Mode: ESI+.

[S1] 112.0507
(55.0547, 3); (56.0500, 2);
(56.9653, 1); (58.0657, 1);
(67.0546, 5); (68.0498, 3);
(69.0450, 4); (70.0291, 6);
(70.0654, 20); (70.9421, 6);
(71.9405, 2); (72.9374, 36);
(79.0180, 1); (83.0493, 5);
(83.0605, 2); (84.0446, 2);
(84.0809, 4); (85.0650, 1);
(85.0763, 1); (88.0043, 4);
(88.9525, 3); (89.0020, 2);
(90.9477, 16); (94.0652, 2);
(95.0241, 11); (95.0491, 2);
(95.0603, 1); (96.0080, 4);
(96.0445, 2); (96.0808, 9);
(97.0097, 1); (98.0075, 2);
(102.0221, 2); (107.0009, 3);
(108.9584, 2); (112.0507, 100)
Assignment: C4H6N3O+; most likely C4H5N3O as [M+H]+. No structure assigned. Elutes at 0.3 min.

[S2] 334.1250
(56.0500, 8) "C3H6N+"; (60.0449, 11) "C2H6NO+";
(70.0290, 13) "C3H4NO+"; (70.0654, 28) "C4H8N+";
(72.0811, 98) "C4H10N+"; (74.0603, 10) "C3H8NO+";
(80.9480, 8); (84.0445, 35) "C4H6NO+";
(84.0810, 48) "C5H10N+"; (86.0966, 100) "C5H12N+";
(88.0394, 15) "C3H6NO2+"; (102.0551, 37) "C4H8NO2+";
(106.0501, 11) "C3H8NO3+"; (110.0715, 13) "C5H8N3+";
(116.0708, 24) "C5H10NO2+"; (120.0658, 16) "C4H10NO3+";
(129.1027, 10) "C6H13N2O+"; (130.0503, 37) "C5H8NO3+";
(130.0867, 17) "C6H12NO2+"; (132.1022, 15) "C6H14NO2+";
(148.0603, 21) "C5H10NO4+"; (156.0772, 16) "C6H10N3O2+";
(159.0766, 17) "C6H11N2O3+"; (169.0972, 12) "C8H13N2O2+";
(171.0769, 8) "C7H11N2O3+"; (182.0453, 13) "C8H8NO4+";
(187.1080, 25) "C8H15N2O3+"; (199.0723, 10) "C8H11N2O4+";
(201.0875, 12) "C8H13N2O4+"; (201.1239, 15) "C9H17N2O3+";
(215.1028, 18) "C9H15N2O4+"; (217.0821, 51) "C8H13N2O5+";
(221.0770, 16) "C7H13N2O6+"; (229.1189, 18) "C10H17N2O4+";
(235.0927, 13) "C8H15N2O6+ (C4H5NO2 lost)"; (245.0770, 28) "C9H13N2O6+ (C3H7NO2 lost)"
Assignment: Tentatively Asp-Ala-Glu, CC(NC(=O)C(N)CC(=O)O)C(=O)NC(CCC(=O)O)C(=O)O or a related isomer (C12H19N3O8, [M+H]+). Estimated probability 0.51. Elutes at 0.3 min.

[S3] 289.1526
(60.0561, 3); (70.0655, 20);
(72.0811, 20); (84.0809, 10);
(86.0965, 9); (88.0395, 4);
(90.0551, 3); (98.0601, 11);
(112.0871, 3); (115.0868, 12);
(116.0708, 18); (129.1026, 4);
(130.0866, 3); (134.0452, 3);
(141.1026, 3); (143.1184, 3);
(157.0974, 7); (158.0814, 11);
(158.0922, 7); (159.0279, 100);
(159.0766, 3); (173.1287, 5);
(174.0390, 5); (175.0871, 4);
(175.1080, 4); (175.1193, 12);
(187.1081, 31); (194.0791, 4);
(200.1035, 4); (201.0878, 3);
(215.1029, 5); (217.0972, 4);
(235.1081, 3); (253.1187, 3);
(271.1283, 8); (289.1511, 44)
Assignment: Small ions: 173.1287 C8H17N2O2+, 158.0814 C7H12NO3+, 157.0974 C7H13N2O2+, 116.0708 C5H10NO2+, 115.0868 C5H11N2O+, 98.0601 C5H8NO+, 86.0965 C5H12N+, 84.0809 C5H10N+, 72.0811 C4H10N+, 70.0655 C4H8N+. Commonly read as 70.0655 (proline immonium), though other structures fit. No formula scored well. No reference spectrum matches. Elutes at 0.3 min.

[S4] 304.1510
(70.0291, 6) "C3H4NO+"; (70.0654, 12) "C4H8N+";
(72.0810, 30) "C4H10N+"; (80.9480, 5);
(84.0445, 12) "C4H6NO+"; (84.0809, 52) "C5H10N+";
(86.0965, 53) "C5H12N+"; (88.0393, 16) "C3H6NO2+";
(89.0420, 10); (90.9766, 6);
(102.0550, 9) "C4H8NO2+"; (116.0707, 7) "C5H10NO2+";
(121.0650, 10) "C8H9O+"; (128.0708, 6) "C6H10NO2+";
(129.1026, 7) "C6H13N2O+"; (130.0503, 14) "C5H8NO3+";
(130.0865, 15) "C6H12NO2+"; (132.0845, 8);
(147.1131, 21) "C6H15N2O2+"; (148.0607, 14) "C5H10NO4+";
(158.0451, 6) "C6H8NO4+"; (159.0766, 9) "C6H11N2O3+";
(174.0142, 5) "C4H4N3O5+"; (174.0389, 100);
(176.0659, 36) "C5H10N3O4+"; (185.0921, 7) "C8H13N2O3+";
(187.1080, 6) "C8H15N2O3+"; (189.1234, 11) "C8H17N2O3+";
(191.0668, 8) "C6H11N2O5+"; (199.1082, 6) "C9H15N2O3+";
(201.1237, 5) "C9H17N2O3+"; (205.0823, 13) "C7H13N2O5+ (C5H9NO lost)";
(216.1344, 5) "C9H18N3O3+ (C3H4O3 lost)"; (229.1185, 8) "C10H17N2O4+ (C2H5NO2 lost)";
(257.1136, 8) "C11H17N2O5+ (CH5NO lost)"; (304.1505, 10) "precursor"
Assignment: C12H22N3O6+; most likely C12H21N3O6 as [M+H]+. No structure assigned. Estimated probability 0.98. Elutes at 0.3 min.

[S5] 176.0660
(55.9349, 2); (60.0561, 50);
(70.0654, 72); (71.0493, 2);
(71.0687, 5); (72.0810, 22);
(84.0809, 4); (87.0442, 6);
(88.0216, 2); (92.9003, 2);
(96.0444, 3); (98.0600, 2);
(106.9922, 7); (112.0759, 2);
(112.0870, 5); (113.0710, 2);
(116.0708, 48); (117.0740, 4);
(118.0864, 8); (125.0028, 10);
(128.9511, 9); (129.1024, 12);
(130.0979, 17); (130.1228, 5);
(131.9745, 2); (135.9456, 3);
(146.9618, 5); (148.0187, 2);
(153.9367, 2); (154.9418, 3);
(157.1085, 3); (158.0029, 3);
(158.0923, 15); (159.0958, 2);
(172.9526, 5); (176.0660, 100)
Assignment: No formula scored well. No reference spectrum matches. Elutes at 0.4 min.

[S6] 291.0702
(70.0655, 5) "C4H8N+"; (72.0811, 15) "C4H10N+";
(74.0603, 1); (84.0809, 6) "C5H10N+";
(86.0965, 3); (88.0395, 2);
(110.0715, 2); (116.0708, 2);
(123.0442, 1); (127.0506, 2);
(128.0706, 1); (129.1025, 2);
(130.0502, 2); (134.0454, 2);
(144.1022, 3); (147.0443, 11);
(158.1175, 2); (159.0278, 100) "C5H4N4NaO+";
(160.0312, 6); (173.0559, 2);
(173.1286, 1); (174.0389, 71) "C4H6N4O4+•";
(175.0018, 4); (175.0358, 3);
(175.0425, 5); (175.1192, 2);
(176.0659, 4) "C5H10N3O4+"; (187.1080, 6);
(191.1036, 2); (201.1029, 2);
(204.1022, 18); (230.1025, 2);
(247.1079, 10); (275.1391, 4);
(275.1753, 5); (291.0700, 9) "precursor"
Assignment: Tentatively Inosine, O=c1nc[nH]c2c1ncn2C1OC(CO)C(O)C1O or a related isomer (C10H12N4O5, [M+Na]+). Estimated probability 0.69. Elutes at 0.4 min.
Ranked candidates for C10H12N4O5 [M+Na]+: 0.35 Inosine, O=c1nc[nH]c2c1ncn2C1OC(CO)C(O)C1O; 0.65 other

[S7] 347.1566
(70.0291, 20) "C3H4NO+"; (70.0655, 15) "C4H8N+";
(72.0810, 100) "C4H10N+"; (84.0446, 7) "C4H6NO+";
(84.0809, 12) "C5H10N+"; (86.0965, 23) "C5H12N+";
(87.0553, 10) "C3H7N2O+"; (88.0395, 7) "C3H6NO2+";
(115.0504, 14) "C4H7N2O2+"; (116.0708, 10) "C5H10NO2+";
(118.0866, 7) "C5H12NO2+"; (129.1028, 6) "C6H13N2O+";
(130.0505, 7) "C5H8NO3+"; (130.0868, 7) "C6H12NO2+";
(132.1025, 6) "C6H14NO2+"; (133.0610, 9) "C4H9N2O3+";
(141.1026, 9) "C7H13N2O+"; (152.0710, 6) "C8H10NO2+";
(157.0609, 18) "C6H9N2O3+"; (159.0767, 6) "C6H11N2O3+";
(172.1081, 9) "C7H14N3O2+"; (173.0563, 7) "C6H9N2O4+";
(175.1076, 10) "C7H15N2O3+"; (185.0560, 24) "C7H9N2O4+";
(187.1081, 11) "C8H15N2O3+"; (187.1447, 11) "C9H19N2O2+";
(189.1348, 11) "C7H17N4O2+"; (217.0825, 7) "C8H13N2O5+";
(226.1184, 9) "C10H16N3O3+"; (230.0773, 25) "C8H12N3O5+";
(231.0616, 7) "C8H11N2O6+"; (235.0922, 8) "C8H15N2O6+";
(244.1290, 11) "C10H18N3O4+"; (266.1137, 9) "C12H16N3O4+ (CH7NO3 lost)";
(284.1240, 15) "C12H18N3O5+ (CH5NO2 lost)"; (312.1196, 6) "C13H18N3O6+ (H2O + NH3 lost)"
Assignment: C13H23N4O7+; most likely C13H22N4O7 as [M+H]+. No structure assigned. Estimated probability 0.88. Elutes at 0.4 min.
Ranked candidates for C13H22N4O7 [M+H]+: 0.07 Asp-Asn-Val, CC(C)C(NC(=O)C(CC(N)=O)NC(=O)C(N)CC(=O)O)C(=O)O; 0.06 Asn-Asp-Val, CC(C)C(NC(=O)C(CC(=O)O)NC(=O)C(N)CC(N)=O)C(=O)O; 0.87 other

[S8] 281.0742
(56.0500, 8) "C3H6N+"; (60.0448, 8) "C2H6NO+";
(70.0655, 48) "C4H8N+"; (72.0809, 7) "C4H10N+";
(82.9450, 7); (84.0809, 100) "C5H10N+";
(85.0648, 10) "C5H9O+"; (86.0965, 24) "C5H12N+";
(87.0442, 12) "C4H7O2+"; (91.8890, 7);
(97.0285, 9) "C5H5O2+"; (110.0602, 25) "C6H8NO+";
(110.0714, 15); (114.0665, 17);
(116.0708, 16) "C5H10NO2+"; (120.0810, 11) "C8H10N+";
(125.0715, 14) "C6H9N2O+"; (126.0915, 18) "C7H12NO+";
(129.1024, 6) "C6H13N2O+"; (130.0867, 37) "C6H12NO2+";
(150.0774, 11); (152.0571, 9);
(156.0771, 8); (164.9303, 19);
(178.0977, 53); (190.0726, 21);
(209.1288, 8); (213.1240, 7);
(218.0673, 12) "C8H12NO6+ (C2H2NNa lost)"; (223.1191, 22);
(236.0780, 18) "C9H13N2NaO4+•"; (241.1297, 15);
(264.0729, 24) "C10H13N2NaO5+•"; (265.1303, 12);
(278.3073, 7); (281.0745, 23) "precursor"
Assignment: Ion formula probably C10H14N2NaO6+. Another ion of the same compound would help confirm this. Estimated probability 0.71. Elutes at 0.4 min.

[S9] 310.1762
(60.0448, 6) "C2H6NO+"; (70.0654, 84) "C4H8N+";
(71.0493, 3); (72.0812, 7) "C4H10N+";
(84.0445, 5) "C4H6NO+"; (84.0809, 35) "C5H10N+";
(86.0966, 17) "C5H12N+"; (88.0394, 4) "C3H6NO2+";
(98.0600, 19) "C5H8NO+"; (110.0715, 5) "C5H8N3+";
(114.0665, 3); (116.0707, 19) "C5H10NO2+";
(117.0740, 3); (126.0552, 22) "C6H8NO2+";
(126.0916, 4) "C7H12NO+"; (129.1027, 5) "C6H13N2O+";
(130.0866, 10) "C6H12NO2+"; (136.0762, 14) "C8H10NO+";
(140.0712, 4); (154.0863, 3);
(167.1182, 6) "C9H15N2O+"; (168.1276, 3);
(194.0677, 8); (195.1134, 15) "C10H15N2O2+";
(196.0215, 7); (212.0641, 3);
(213.0490, 9); (213.1237, 100) "C10H17N2O3+ (C5H7NO lost)";
(214.1276, 13); (252.1355, 3);
(266.1582, 3); (276.0902, 4);
(288.0891, 3); (293.1502, 4) "C15H21N2O4+ (NH3 lost)";
(302.1839, 3); (310.1761, 52) "precursor"
Assignment: [M+H]+ of C15H23N3O4; probably Pro-Pro-Pro, O=C(O)C1CCCN1C(=O)C1CCCN1C(=O)C1CCCN1 or a near isomer. Class: Polypeptides. Estimated probability 0.74. Elutes at 0.4 min.
Ranked candidates for C15H23N3O4 [M+H]+: 0.74 Pro-Pro-Pro, O=C(O)C1CCCN1C(=O)C1CCCN1C(=O)C1CCCN1; 0.26 other

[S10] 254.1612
(70.0654, 3); (98.0601, 2);
(125.0712, 3); (137.0462, 16) "C5H5N4O+";
(138.0495, 3); (166.1343, 1);
(167.1180, 6) "C9H15N2O+ (C2H5N3O lost)"; (194.1293, 12) "C10H16N3O+ (CH4N2O lost)";
(195.1133, 91) "C10H15N2O2+ (CH5N3 lost)"; (196.1168, 10);
(212.1395, 1); (237.1346, 6) "C11H17N4O2+ (NH3 lost)";
(254.1612, 100) "precursor"
Assignment: Tentatively Verpacamide A, NC(N)=NCCCC1NC(=O)C2CCCN2C1=O or a related isomer (C11H19N5O2, [M+H]+). Class: Carboxylic acids and derivatives. Estimated probability 0.51. Elutes at 0.4 min.
Ranked candidates for C11H19N5O2 [M+H]+: 0.51 Verpacamide A, NC(N)=NCCCC1NC(=O)C2CCCN2C1=O; 0.49 other

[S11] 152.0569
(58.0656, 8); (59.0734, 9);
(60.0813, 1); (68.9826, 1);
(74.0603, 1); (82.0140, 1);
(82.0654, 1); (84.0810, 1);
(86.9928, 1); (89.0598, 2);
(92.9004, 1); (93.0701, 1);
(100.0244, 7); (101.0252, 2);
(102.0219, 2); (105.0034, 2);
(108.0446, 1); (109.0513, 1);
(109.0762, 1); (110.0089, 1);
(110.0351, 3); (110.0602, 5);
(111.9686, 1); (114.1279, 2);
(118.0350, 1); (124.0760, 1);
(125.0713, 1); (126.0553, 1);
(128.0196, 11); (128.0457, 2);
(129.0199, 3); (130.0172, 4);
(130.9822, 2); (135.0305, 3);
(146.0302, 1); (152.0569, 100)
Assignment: The ion is C5H6N5O+. Elutes at 0.4 min.

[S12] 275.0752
(70.0291, 2); (70.0655, 3);
(72.0811, 2); (84.0445, 3);
(84.0809, 5) "C5H10N+"; (85.0285, 2);
(86.0965, 11); (102.0552, 2);
(106.0501, 2); (110.0715, 2);
(113.0714, 1); (115.0756, 1);
(116.0708, 2); (120.0811, 1);
(129.1026, 2); (130.0501, 2);
(130.0869, 1); (131.0821, 1);
(143.1182, 18); (156.0770, 2);
(159.0278, 100) "C5H4N4NaO+"; (159.0764, 2);
(160.0250, 2); (160.0313, 5);
(167.0820, 1); (171.1130, 2);
(258.1452, 1); (275.0756, 3) "precursor"
Assignment: Likely Deoxyinosine, O=c1[nH]cnc2c1ncn2C1CC(O)C(CO)O1 (C10H12N4O4, [M+Na]+). Class: Purine nucleosides. Estimated probability 0.75. Elutes at 0.4 min.
Ranked candidates for C10H12N4O4 [M+Na]+: 0.75 Deoxyinosine, O=c1[nH]cnc2c1ncn2C1CC(O)C(CO)O1; 0.25 other

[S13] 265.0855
(56.0500, 32) "C3H6N+"; (61.0111, 9) "C2H5S+";
(70.0291, 80) "C3H4NO+"; (70.0654, 8) "C4H8N+";
(72.0811, 8) "C4H10N+"; (74.0240, 22) "C2H4NO2+";
(80.9481, 6); (84.0445, 8) "C4H6NO+";
(84.0809, 27) "C5H10N+"; (86.0966, 13) "C5H12N+";
(87.0555, 4) "C3H7N2O+"; (88.0394, 11) "C3H6NO2+";
(96.0444, 6) "C5H6NO+"; (102.0549, 9) "C4H8NO2+";
(104.0529, 79) "C4H10NS+"; (110.0603, 6) "C6H8NO+";
(114.0664, 7); (122.0715, 9);
(125.0712, 7) "C6H9N2O+"; (128.0707, 5) "C6H10NO2+";
(130.0504, 4) "C5H8NO3+"; (130.0866, 15) "C6H12NO2+";
(133.0321, 68) "C5H9O2S+ from *C(CCSC)C(=O)O"; (144.0659, 10) "C6H10NO3+";
(150.0586, 100) "C5H12NO2S+ from *NC(CCSC)C(=O)O"; (151.0620, 4);
(152.0572, 5); (154.0503, 16) "C7H8NO3+";
(171.0766, 98) "C7H11N2O3+ (C2H6O2S lost)"; (172.0799, 6);
(200.0558, 5) "C8H10NO5+ (CH7NS lost)"; (217.0818, 14) "C8H13N2O5+ (CH4S lost)";
(219.0798, 32) "C8H15N2O3S+ (CH2O2 lost)"; (246.1331, 5);
(248.1127, 4); (265.0850, 29) "precursor"
Assignment: Likely CSCCC(NC(=O)CC(N)C(=O)O)C(=O)O (C9H16N2O5S, [M+H]+). Estimated probability 0.79. Elutes at 0.4 min.
Ranked candidates for C9H16N2O5S [M+H]+: 0.79 CSCCC(NC(=O)CC(N)C(=O)O)C(=O)O; 0.21 other

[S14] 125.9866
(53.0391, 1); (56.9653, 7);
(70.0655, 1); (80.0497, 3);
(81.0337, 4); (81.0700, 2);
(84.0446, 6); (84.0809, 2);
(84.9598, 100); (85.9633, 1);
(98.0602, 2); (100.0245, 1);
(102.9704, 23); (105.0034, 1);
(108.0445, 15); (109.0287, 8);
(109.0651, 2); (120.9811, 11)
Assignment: Reads as calcium adduct ion (CaC3H4NO2+). Estimated probability 0.65. Elutes at 0.4 min.

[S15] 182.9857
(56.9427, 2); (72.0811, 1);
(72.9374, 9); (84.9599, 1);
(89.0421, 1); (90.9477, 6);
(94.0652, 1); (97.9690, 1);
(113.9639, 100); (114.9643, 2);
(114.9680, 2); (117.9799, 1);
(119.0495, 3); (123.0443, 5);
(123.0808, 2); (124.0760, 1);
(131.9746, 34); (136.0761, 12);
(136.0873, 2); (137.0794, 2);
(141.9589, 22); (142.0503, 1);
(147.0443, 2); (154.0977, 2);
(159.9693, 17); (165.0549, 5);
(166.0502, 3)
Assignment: Reads as inorganic or metal-containing ion. Estimated probability 0.80. Elutes at 0.4 min.

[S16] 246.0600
(70.0291, 9) "C3H4NO+"; (70.0655, 59) "C4H8N+";
(72.0811, 22); (74.0239, 4) "C2H4NO2+";
(84.0445, 20) "C4H6NO+"; (84.0809, 18) "C5H10N+";
(85.0287, 3) "C4H5O2+"; (86.0601, 11) "C4H8NO+";
(86.0966, 46); (87.0999, 5);
(99.0077, 4) "C4H3O3+"; (100.0758, 3) "C5H10NO+";
(102.0551, 8) "C4H8NO2+"; (110.0716, 4);
(116.0707, 5) "C5H10NO2+"; (118.0864, 13);
(125.0712, 7); (129.1023, 4);
(130.0503, 13) "C5H8NO3+"; (132.0659, 55) "C5H10NO3+";
(133.0693, 6); (143.1182, 7);
(153.0661, 8); (171.0765, 5);
(181.0973, 13); (182.0811, 3);
(183.1133, 4); (184.0971, 4);
(194.0455, 4); (199.0718, 4);
(200.0546, 7); (201.1236, 8);
(224.9275, 9); (230.0665, 4);
(230.1032, 4); (246.0599, 100) "precursor"
Assignment: Ion formula probably C9H12NO7+. Another ion of the same compound would help confirm this. Estimated probability 0.56. Elutes at 0.4 min.

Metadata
Organism or sample type: Mus musculus
MS platform: Q Exactive
Study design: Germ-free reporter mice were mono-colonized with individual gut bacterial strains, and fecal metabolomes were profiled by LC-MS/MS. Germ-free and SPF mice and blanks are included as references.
Sample: treatment: mono-colonized with Prevotella disiens; material: feces
Project: Mono-Colonized GF Reporter Mice
